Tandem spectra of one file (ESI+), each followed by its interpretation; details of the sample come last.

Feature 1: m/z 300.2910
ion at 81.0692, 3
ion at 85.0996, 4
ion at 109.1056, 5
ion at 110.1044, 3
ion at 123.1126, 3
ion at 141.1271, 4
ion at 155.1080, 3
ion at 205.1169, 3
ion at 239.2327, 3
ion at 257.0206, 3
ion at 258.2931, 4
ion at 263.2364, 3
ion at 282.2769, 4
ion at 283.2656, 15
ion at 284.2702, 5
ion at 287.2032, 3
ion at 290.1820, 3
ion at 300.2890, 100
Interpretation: Ion formula C18H38NO2+; adduct and structure open. tR 6.6 min.

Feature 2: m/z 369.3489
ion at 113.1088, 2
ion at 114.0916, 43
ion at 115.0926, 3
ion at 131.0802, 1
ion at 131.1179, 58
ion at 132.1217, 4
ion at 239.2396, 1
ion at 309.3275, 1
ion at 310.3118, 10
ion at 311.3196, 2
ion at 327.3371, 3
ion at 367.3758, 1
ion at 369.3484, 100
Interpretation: Tentatively CCCCCCCCCCCCCCCC(=O)NCCCCNC(C)=O or a related isomer (C22H44N2O2, [M+H]+). This structure is predicted, not taken from a compound database. tR 6.7 min.
Assigned peaks: 369.3484 precursor; 327.3371 C20H43N2O+ (C2H2O lost); 310.3118 C20H40NO+ (C2H5NO lost); 131.1179 C6H15N2O+; 114.0916 C6H12NO+
Possible structures for C22H44N2O2 [M+H]+ (probability): CCCCCCCCCCCCCCCC(=O)NCCCCNC(C)=O (in silico): 79%; other: 21%

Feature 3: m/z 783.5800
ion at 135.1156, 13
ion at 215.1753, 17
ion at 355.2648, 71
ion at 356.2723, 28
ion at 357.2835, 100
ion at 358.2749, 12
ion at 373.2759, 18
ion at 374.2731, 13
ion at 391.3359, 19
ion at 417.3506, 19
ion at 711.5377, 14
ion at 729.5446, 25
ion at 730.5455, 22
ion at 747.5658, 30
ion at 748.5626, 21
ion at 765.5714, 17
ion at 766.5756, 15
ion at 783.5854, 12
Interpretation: Likely formula C48H78O8 ([M+H]+, ion C48H79O8+). Likely class: Steroids and steroid derivatives. tR 6.7 min.
Assigned peaks: 783.5854 precursor; 766.5756 C48H78O7+•; 765.5714 C48H77O7+ (H2O lost); 748.5626 C48H76O6+•; 729.5446 C48H73O5+ (3 H2O lost); 711.5377 C48H71O4+ (H8O4 lost); 417.3506 C31H45+; 391.3359 C29H43+; 373.2759 C24H37O3+; 356.2723 C24H36O2+•; 355.2648 C24H35O2+
Possible structures for C48H78O8 [M+H]+ (probability): CC(CCC(=O)OC1CCC2(C)C(C1)CC(O)C1C2CC(O)C2(C)C(C(C)CCC(=O)O)CCC12)C1CCC2C3C(O)CC4CC(O)CCC4(C)C3CCC12C: 14%; CC(CCC(=O)OC1CCC2(C)C(C1)CC(O)C1C2CC(O)C2(C)C(C(C)CCC(=O)O)CCC12)C1CCC2C3CCC4CC(O)CCC4(C)C3CC(O)C12C: 6%; CC(CCC(=O)O)C1CCC2C3C(O)CC4CC(O)(C(CC(=O)O)C(C)C5CCC6C7C(O)CC8CC(O)CCC8(C)C7CCC56C)CCC4(C)C3CCC12C: 5%; CC(CCC(=O)O)C1CCC2C3C(O)CC4CC(OC(=O)CCC(C)C5CCC6C7C(O)CC8CC(O)CCC8(C)C7CC(O)C56C)CCC4(C)C3CCC12C: 4%; other: 71%

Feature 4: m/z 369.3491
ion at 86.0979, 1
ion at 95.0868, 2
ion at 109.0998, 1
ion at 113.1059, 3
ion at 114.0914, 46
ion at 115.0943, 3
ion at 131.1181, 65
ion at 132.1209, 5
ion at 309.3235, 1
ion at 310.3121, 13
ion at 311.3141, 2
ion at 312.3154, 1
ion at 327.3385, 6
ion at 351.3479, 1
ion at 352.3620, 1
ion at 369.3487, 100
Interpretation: Tentatively CCCCCCCCCCCCCCCC(=O)NCCCCNC(C)=O or a related isomer (C22H44N2O2, [M+H]+). This structure is predicted, not taken from a compound database. tR 6.6 min.
Assigned peaks: 369.3487 precursor; 327.3385 C20H43N2O+ (C2H2O lost); 310.3121 C20H40NO+ (C2H5NO lost); 131.1181 C6H15N2O+; 114.0914 C6H12NO+
Possible structures for C22H44N2O2 [M+H]+ (probability): CCCCCCCCCCCCCCCC(=O)NCCCCNC(C)=O (in silico): 79%; other: 21%

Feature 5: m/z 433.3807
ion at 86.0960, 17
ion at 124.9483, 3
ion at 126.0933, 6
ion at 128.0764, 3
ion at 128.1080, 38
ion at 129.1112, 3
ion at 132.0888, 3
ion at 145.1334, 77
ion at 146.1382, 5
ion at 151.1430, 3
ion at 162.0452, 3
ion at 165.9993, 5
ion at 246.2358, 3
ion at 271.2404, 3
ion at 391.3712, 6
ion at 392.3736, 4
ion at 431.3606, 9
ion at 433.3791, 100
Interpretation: Best ion formula, uncertain: C27H49N2O2+. tR 6.8 min.
Assigned peaks: 433.3791 precursor; 391.3712 C25H47N2O+ (C2H2O lost); 145.1334 C7H17N2O+; 128.1080 C7H14NO+; 86.0960 C5H12N+

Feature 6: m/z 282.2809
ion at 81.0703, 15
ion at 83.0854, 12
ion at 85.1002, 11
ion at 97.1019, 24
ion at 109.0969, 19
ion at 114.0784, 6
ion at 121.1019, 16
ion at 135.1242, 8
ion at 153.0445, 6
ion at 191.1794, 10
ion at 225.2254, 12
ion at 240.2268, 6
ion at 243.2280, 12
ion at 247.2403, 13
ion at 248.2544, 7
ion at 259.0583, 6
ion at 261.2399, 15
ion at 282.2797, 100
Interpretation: Best ion formula, uncertain: C18H36NO+. tR 7.1 min.

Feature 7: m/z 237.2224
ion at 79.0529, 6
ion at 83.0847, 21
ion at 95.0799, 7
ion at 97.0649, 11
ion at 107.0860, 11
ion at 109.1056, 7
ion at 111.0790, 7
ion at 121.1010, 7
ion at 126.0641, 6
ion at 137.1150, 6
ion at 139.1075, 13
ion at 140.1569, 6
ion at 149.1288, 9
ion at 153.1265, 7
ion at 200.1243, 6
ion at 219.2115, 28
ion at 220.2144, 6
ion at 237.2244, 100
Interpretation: Precursor loses H2O to 219.2115. Small ions: 121.1010 C9H13+, 107.0860 C8H11+. tR 7.0 min.

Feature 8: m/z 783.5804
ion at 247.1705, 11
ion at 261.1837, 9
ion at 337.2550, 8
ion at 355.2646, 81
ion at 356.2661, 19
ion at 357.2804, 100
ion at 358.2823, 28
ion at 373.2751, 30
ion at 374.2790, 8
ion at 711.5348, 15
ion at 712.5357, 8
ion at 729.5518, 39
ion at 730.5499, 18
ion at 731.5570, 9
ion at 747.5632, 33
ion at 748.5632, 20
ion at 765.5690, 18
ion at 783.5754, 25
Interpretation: Best ion formula, uncertain: C48H79O8+. tR 6.7 min.
Assigned peaks: 783.5754 precursor; 765.5690 C48H77O7+ (H2O lost); 748.5632 C48H76O6+•; 711.5348 C48H71O4+ (H8O4 lost); 373.2751 C24H37O3+; 357.2804 C24H37O2+; 355.2646 C24H35O2+; 337.2550 C24H33O+; 247.1705 C16H23O2+
Possible structures for C48H78O8 [M+H]+ (probability): CC(CCC(=O)O)C1CCC2C3C(O)CC4CC(OC(=O)CCC(C)C5CCC6C7C(O)CC8CC(O)CCC8(C)C7CC(O)C56C)CCC4(C)C3CCC12C: 33%; CC(CCC(=O)OC1CCC2(C)C(C1)CC(O)C1C2CC(O)C2(C)C(C(C)CCC(=O)O)CCC12)C1CCC2C3CCC4CC(O)CCC4(C)C3CC(O)C12C: 11%; CC(CCC(=O)OC1CCC2(C)C(C1)CC(O)C1C2CC(O)C2(C)C(C(C)CCC(=O)O)CCC12)C1CCC2C3C(O)CC4CC(O)CCC4(C)C3CCC12C: 9%; other: 47%

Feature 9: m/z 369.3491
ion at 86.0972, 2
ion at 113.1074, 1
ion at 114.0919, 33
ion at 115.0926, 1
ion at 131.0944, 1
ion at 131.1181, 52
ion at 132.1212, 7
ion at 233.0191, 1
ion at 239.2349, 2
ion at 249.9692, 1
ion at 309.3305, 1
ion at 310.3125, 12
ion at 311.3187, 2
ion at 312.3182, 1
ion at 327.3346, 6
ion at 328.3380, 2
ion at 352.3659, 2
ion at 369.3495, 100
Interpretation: Tentatively CCCCCCCCCCCCCCCC(=O)NCCCCNC(C)=O or a related isomer (C22H44N2O2, [M+H]+). This structure is predicted, not taken from a compound database. tR 6.7 min.
Assigned peaks: 369.3495 precursor; 310.3125 C20H40NO+ (C2H5NO lost); 131.1181 C6H15N2O+; 114.0919 C6H12NO+; 86.0972 C5H12N+
Possible structures for C22H44N2O2 [M+H]+ (probability): CCCCCCCCCCCCCCCC(=O)NCCCCNC(C)=O (in silico): 77%; other: 23%

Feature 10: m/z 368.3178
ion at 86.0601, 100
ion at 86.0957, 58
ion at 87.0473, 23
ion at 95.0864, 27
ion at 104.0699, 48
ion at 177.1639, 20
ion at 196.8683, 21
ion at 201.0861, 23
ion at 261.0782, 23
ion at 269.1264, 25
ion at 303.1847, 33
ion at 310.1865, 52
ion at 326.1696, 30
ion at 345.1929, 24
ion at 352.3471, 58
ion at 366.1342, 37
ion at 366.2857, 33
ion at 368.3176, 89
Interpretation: Best ion formula, uncertain: C22H42NO3+. This scan alone may not settle the call. Some main peaks are unassigned, so the spectrum may be mixed. tR 6.9 min.

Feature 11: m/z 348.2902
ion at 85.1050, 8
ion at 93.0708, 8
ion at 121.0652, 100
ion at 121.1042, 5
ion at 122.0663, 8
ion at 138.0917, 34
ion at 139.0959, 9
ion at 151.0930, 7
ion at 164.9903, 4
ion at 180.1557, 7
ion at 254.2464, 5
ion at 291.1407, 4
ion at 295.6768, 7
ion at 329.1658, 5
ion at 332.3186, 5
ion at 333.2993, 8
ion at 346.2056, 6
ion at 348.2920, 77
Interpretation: Ion formula C22H38NO2+; adduct and structure open. This scan alone may not settle the call. tR 6.6 min.
Assigned peaks: 348.2920 precursor; 138.0917 C8H12NO+; 121.0652 C8H9O+; 93.0708 C7H9+

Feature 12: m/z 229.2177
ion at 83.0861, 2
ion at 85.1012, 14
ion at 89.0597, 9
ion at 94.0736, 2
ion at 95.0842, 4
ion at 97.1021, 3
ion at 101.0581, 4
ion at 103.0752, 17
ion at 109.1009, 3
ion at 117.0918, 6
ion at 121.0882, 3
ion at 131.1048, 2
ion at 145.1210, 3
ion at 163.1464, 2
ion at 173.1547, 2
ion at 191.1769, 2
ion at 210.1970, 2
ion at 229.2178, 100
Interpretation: Likely the lipid FA 14:0 (C14H28O2, [M+H]+). tR 6.8 min.
Assigned peaks: 229.2178 precursor; 173.1547 C10H21O2+ (C4H8 lost); 117.0918 C6H13O2+; 109.1009 C8H13+; 103.0752 C5H11O2+; 97.1021 C7H13+; 85.1012 C6H13+; 83.0861 C6H11+

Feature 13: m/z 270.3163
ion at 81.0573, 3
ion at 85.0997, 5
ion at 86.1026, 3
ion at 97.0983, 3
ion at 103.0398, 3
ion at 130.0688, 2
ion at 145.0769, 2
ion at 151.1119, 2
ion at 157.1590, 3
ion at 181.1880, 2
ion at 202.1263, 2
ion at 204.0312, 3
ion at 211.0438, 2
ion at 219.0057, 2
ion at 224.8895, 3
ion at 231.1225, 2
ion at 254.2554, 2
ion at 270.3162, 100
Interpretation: Best ion formula, uncertain: C18H40N+. tR 6.6 min.

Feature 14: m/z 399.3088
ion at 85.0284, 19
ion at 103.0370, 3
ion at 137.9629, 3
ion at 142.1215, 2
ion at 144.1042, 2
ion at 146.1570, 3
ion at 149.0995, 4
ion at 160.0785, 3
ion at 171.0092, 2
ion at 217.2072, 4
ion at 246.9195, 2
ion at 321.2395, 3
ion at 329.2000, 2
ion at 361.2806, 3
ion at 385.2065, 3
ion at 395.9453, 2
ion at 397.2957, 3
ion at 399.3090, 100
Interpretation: Ion formula C21H44NaO5+; adduct and structure open. Another ion of the same compound would help confirm this. tR 6.6 min.

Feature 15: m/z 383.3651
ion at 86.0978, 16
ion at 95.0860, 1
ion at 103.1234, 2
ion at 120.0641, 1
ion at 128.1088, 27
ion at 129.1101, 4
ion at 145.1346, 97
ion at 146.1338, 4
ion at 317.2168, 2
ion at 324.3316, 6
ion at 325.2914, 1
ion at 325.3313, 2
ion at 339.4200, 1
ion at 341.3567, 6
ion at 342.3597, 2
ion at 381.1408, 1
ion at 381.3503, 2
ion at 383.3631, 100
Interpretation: Likely formula C23H46N2O2 ([M+H]+, ion C23H47N2O2+). This scan alone may not settle the call. tR 6.8 min.
Assigned peaks: 383.3631 precursor; 145.1346 C7H17N2O+
Possible structures for C23H46N2O2 [M+H]+ (probability): CCCCCCCCCCCCCCCC(=O)NCCCCCNC(C)=O (in silico): 9%; other: 91%

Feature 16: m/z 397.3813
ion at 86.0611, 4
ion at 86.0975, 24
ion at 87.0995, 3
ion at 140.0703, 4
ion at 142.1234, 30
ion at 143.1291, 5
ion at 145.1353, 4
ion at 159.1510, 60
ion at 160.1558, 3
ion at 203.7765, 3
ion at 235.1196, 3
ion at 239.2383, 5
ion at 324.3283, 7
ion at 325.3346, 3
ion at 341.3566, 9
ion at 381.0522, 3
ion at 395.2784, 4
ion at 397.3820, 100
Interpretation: Small ions: 142.1234 C8H16NO+, 86.0975 C5H12N+, 86.0611 C4H8NO+. tR 7.0 min.

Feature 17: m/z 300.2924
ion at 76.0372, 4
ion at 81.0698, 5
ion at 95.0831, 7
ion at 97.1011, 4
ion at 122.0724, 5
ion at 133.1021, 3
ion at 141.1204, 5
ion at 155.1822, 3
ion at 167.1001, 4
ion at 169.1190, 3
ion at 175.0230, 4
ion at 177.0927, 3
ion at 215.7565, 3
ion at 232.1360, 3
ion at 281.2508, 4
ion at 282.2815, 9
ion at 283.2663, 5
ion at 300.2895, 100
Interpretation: Precursor loses NH3 to 283.2663, H2O to 282.2815. Small ions: 97.1011 C7H13+, 81.0698 C6H9+. tR 6.6 min.

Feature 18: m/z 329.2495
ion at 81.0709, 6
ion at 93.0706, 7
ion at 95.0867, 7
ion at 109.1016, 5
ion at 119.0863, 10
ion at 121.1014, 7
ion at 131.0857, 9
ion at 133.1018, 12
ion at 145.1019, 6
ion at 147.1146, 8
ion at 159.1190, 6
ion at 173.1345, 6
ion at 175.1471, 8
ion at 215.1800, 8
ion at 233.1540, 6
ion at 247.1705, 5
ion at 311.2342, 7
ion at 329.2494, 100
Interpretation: Best ion formula, uncertain: C22H33O2+. tR 7.0 min.
Assigned peaks: 329.2494 precursor; 247.1705 C16H23O2+ (C6H10 lost); 233.1540 C15H21O2+ (C7H12 lost); 215.1800 C16H23+; 145.1019 C11H13+; 133.1018 C10H13+; 131.0857 C10H11+; 121.1014 C9H13+; 119.0863 C9H11+; 109.1016 C8H13+; 95.0867 C7H11+; 93.0706 C7H9+; 81.0709 C6H9+

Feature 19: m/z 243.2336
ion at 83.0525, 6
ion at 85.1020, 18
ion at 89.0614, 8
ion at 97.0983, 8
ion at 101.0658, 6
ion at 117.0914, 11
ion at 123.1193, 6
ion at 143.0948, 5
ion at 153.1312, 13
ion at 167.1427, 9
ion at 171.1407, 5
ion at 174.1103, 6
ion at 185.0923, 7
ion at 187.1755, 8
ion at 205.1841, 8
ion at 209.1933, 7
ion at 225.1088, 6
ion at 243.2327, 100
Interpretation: Ion formula C15H31O2+; adduct and structure open. This scan alone may not settle the call. tR 7.1 min.

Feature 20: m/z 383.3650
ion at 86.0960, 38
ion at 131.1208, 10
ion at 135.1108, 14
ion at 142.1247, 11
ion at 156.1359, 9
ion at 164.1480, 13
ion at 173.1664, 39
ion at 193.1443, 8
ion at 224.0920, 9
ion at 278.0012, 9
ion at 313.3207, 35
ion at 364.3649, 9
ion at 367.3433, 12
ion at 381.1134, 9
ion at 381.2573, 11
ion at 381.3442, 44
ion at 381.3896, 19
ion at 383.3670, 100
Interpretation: Small ions: 86.0960 C5H12N+. tR 6.6 min.

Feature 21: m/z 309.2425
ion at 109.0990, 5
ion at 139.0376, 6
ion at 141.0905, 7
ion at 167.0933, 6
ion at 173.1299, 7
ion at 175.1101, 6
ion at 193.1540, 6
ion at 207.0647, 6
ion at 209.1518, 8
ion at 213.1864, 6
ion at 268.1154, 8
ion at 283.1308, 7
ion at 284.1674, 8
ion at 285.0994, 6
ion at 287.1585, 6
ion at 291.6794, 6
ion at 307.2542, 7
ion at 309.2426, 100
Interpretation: Best ion formula, uncertain: C19H33O3+. This scan alone may not settle the call. tR 6.8 min.

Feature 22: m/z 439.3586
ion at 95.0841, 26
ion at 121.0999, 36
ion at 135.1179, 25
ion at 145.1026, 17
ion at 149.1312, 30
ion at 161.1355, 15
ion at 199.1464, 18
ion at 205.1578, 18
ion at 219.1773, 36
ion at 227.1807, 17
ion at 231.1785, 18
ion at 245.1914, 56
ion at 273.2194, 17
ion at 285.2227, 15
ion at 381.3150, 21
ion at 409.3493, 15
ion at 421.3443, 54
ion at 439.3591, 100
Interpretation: Ion formula C30H47O2+; adduct and structure open. This scan alone may not settle the call. tR 6.6 min.

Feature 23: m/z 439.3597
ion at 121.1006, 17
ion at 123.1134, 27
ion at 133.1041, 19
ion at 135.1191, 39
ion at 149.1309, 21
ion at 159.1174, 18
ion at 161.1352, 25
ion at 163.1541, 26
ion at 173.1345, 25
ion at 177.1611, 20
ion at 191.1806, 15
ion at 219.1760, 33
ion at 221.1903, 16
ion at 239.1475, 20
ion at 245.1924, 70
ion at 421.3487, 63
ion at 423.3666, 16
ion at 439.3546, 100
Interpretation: Precursor loses H2O to 421.3487. Small ions: 159.1174 C12H15+, 121.1006 C9H13+. tR 6.6 min.

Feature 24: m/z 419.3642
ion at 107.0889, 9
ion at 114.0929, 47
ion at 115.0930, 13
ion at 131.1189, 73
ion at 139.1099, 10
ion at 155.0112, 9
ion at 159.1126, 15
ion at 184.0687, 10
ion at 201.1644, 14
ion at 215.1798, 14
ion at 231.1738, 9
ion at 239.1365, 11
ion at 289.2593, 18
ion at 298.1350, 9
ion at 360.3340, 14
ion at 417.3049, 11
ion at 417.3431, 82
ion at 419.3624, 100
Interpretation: Best ion formula, uncertain: C26H47N2O2+. tR 6.6 min.

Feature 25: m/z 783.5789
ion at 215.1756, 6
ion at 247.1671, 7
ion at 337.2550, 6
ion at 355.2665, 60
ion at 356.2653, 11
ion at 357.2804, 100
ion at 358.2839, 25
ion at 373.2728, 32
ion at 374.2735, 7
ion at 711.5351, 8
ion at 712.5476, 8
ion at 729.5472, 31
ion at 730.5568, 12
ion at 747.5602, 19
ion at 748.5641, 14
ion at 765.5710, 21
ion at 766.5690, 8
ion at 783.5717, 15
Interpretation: Best ion formula, uncertain: C48H79O8+. tR 6.7 min.
Assigned peaks: 783.5717 precursor; 765.5710 C48H77O7+ (H2O lost); 748.5641 C48H76O6+•; 747.5602 C48H75O6+ (2 H2O lost); 730.5568 C48H74O5+•; 729.5472 C48H73O5+ (3 H2O lost); 711.5351 C48H71O4+ (H8O4 lost); 373.2728 C24H37O3+; 357.2804 C24H37O2+; 337.2550 C24H33O+
Possible structures for C48H78O8 [M+H]+ (probability): CC(CCC(=O)O)C1CCC2C3C(O)CC4CC(OC(=O)CCC(C)C5CCC6C7C(O)CC8CC(O)CCC8(C)C7CC(O)C56C)CCC4(C)C3CCC12C: 33%; CC(CCC(=O)OC1CCC2(C)C(C1)CC(O)C1C2CC(O)C2(C)C(C(C)CCC(=O)O)CCC12)C1CCC2C3CCC4CC(O)CCC4(C)C3CC(O)C12C: 11%; CC(CCC(=O)OC1CCC2(C)C(C1)CC(O)C1C2CC(O)C2(C)C(C(C)CCC(=O)O)CCC12)C1CCC2C3C(O)CC4CC(O)CCC4(C)C3CCC12C: 9%; other: 47%

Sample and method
Organism or sample type: Homo sapiens
MS platform: impact
Study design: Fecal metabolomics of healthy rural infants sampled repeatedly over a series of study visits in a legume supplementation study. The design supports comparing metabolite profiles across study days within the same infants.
Sample metadata: method: C18 reverse phase, ESI positive, Maxis Impact HD; material: feces; extract: ethanol-water (9:1); clinical group: healthy; time: day 2
Study: Malawi Legume Study
Keywords: Stool, metabolomics
